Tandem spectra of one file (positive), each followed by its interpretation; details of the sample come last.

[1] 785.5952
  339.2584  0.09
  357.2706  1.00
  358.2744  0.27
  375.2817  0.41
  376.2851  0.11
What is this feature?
Tentative composition C48H81O8+. Some main peaks are unassigned, so the spectrum may be mixed. tR 4.9 min.

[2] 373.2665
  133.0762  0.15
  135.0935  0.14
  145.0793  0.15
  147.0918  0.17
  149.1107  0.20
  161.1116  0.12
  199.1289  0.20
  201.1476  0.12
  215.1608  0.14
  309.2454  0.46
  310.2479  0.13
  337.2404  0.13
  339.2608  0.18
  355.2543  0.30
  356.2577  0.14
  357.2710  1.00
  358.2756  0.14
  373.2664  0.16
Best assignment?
Losses from the precursor: H2O to 355.2543. Small ions: 147.0918 C9H11N2+, 133.0762 C8H9N2+. No confident formula. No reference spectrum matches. tR 5.0 min.

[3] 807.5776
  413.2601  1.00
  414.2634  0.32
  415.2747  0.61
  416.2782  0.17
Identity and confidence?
Ion formula C48H80NaO8+; adduct and structure open. This scan alone may not settle the call. Some main peaks are unassigned, so the spectrum may be mixed. tR 4.9 min.

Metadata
Species: Homo sapiens
Instrument: maXis
Treatment: storage in 95% ethanol
Material: feces on swab
Title: 20200205 FecalKit LCMS Evaluation
